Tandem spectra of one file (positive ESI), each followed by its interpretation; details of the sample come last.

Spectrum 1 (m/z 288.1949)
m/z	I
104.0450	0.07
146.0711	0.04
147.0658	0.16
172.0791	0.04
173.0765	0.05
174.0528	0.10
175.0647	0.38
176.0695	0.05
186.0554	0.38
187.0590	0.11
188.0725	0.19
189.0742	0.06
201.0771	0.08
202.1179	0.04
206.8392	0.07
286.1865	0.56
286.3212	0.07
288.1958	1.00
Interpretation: Best ion formula, uncertain: C18H26NO2+. This scan alone may not settle the call. Retention 7.7 min.

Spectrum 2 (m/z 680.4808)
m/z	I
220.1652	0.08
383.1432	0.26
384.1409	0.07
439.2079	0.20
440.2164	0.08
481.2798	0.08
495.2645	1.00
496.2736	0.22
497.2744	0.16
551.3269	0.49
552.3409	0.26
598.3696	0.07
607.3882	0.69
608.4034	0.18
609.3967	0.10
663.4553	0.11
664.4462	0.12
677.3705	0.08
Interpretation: Likely Tris(2,4-di-tert-butylphenyl)phosphate, CC(C)(C)c1ccc(OP(=O)(Oc2ccc(C(C)(C)C)cc2C(C)(C)C)Oc2ccc(C(C)(C)C)cc2C(C)(C)C)c(C(C)(C)C)c1 (C42H63O4P, [M+NH4]+). Class: Organic phosphoric acids and derivatives. Retention 7.8 min.
Peak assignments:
  664.4462 = C41H63NO4P+ (CH4 lost)
  663.4553 = C42H64O4P+ (NH3 lost)
  607.3882 = C38H56O4P+ (C4H11N lost)
  551.3269 = C34H48O4P+ (C8H19N lost)
  495.2645 = C30H40O4P+ (C12H27N lost)
  439.2079 = C26H32O4P+
  383.1432 = C22H24O4P+
Ranked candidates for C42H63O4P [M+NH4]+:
  Tris(2,4-di-tert-butylphenyl)phosphate, CC(C)(C)c1ccc(OP(=O)(Oc2ccc(C(C)(C)C)cc2C(C)(C)C)Oc2ccc(C(C)(C)C)cc2C(C)(C)C)c(C(C)(C)C)c1 0.77
  other 0.23

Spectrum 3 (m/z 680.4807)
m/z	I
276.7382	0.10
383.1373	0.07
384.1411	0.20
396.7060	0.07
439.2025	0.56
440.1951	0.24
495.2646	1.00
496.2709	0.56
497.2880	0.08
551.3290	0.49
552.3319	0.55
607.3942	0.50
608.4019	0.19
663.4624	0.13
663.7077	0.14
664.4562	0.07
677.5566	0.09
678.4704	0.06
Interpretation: Best ion formula, uncertain: C42H67NO4P+. Class: Organic phosphoric acids and derivatives. Retention 7.8 min.
Peak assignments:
  664.4562 = C41H63NO4P+ (CH4 lost)
  607.3942 = C38H56O4P+ (C4H11N lost)
  551.3290 = C34H48O4P+ (C8H19N lost)
  495.2646 = C30H40O4P+ (C12H27N lost)
  440.1951 = C25H31NO4P+
  439.2025 = C26H32O4P+
  383.1373 = C22H24O4P+

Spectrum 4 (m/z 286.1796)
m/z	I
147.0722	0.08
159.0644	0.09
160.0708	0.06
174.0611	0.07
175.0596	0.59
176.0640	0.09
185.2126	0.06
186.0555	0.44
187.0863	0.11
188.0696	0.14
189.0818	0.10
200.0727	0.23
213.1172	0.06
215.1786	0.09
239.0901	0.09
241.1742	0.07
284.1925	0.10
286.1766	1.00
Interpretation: Best ion formula, uncertain: C18H24NO2+. Retention 7.6 min.

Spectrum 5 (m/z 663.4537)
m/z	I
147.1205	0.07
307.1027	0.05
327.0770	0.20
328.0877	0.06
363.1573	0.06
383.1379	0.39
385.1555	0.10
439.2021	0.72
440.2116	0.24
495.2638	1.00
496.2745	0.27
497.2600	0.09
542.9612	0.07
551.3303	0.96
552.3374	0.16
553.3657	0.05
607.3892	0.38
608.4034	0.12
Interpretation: Likely Tris(2,4-di-tert-butylphenyl)phosphate, CC(C)(C)c1ccc(OP(=O)(Oc2ccc(C(C)(C)C)cc2C(C)(C)C)Oc2ccc(C(C)(C)C)cc2C(C)(C)C)c(C(C)(C)C)c1 (C42H63O4P, [M+H]+). Class: Organic phosphoric acids and derivatives. Retention 7.7 min.
Peak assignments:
  607.3892 = C38H56O4P+ (C4H8 lost)
  551.3303 = C34H48O4P+ (C8H16 lost)
  495.2638 = C30H40O4P+ (C12H24 lost)
  439.2021 = C26H32O4P+
  385.1555 = C22H26O4P+
  383.1379 = C22H24O4P+
Ranked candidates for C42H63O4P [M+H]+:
  Tris(2,4-di-tert-butylphenyl)phosphate, CC(C)(C)c1ccc(OP(=O)(Oc2ccc(C(C)(C)C)cc2C(C)(C)C)Oc2ccc(C(C)(C)C)cc2C(C)(C)C)c(C(C)(C)C)c1 0.76
  other 0.24

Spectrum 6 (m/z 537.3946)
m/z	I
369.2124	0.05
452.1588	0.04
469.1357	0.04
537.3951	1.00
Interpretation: Best ion formula, uncertain: C35H53O4+. Retention 7.7 min.

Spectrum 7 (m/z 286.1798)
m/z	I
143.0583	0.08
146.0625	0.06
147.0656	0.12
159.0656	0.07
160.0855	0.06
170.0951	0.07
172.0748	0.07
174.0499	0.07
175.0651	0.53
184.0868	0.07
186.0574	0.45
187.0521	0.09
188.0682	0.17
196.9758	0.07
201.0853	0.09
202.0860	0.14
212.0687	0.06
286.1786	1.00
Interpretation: Ion C18H24NO2+, likely [M+H]+ of C18H23NO2; structure open. Some main peaks are unassigned, so the spectrum may be mixed. Retention 7.5 min.

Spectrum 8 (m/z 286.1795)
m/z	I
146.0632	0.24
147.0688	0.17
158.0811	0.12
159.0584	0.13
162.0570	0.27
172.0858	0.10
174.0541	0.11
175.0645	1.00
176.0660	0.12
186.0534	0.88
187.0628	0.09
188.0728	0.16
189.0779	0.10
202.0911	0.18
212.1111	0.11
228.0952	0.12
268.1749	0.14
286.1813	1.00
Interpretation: Ion C18H24NO2+, likely [M+H]+ of C18H23NO2; structure open. Retention 7.5 min.
Peak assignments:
  286.1813 = C18H24NO2+ (precursor)
  188.0728 = C11H10NO2+ (C7H14 lost)
  186.0534 = C11H8NO2+ (C7H16 lost)
  174.0541 = C10H8NO2+ (C8H16 lost)
Ranked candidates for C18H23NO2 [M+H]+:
  1-hydroxy-2-(non-1-en-1-yl)quinolin-4-one, CCCCCCCC=Cc1cc(=O)c2ccccc2n1O 0.29
  1-hydroxy-2-[(E)-non-2-enyl]quinolin-4-one, CCCCCCC=CCc1cc(=O)c2ccccc2n1O 0.06
  3-(3-cyclohexylpropyl)-4-hydroxy-1H-quinolin-2-one, O=c1[nH]c2ccccc2c(O)c1CCCC1CCCCC1 0.04
  other 0.61

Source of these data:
Species: Pseudomonas aeruginosa
Acquired on: microTOF LC
Preparation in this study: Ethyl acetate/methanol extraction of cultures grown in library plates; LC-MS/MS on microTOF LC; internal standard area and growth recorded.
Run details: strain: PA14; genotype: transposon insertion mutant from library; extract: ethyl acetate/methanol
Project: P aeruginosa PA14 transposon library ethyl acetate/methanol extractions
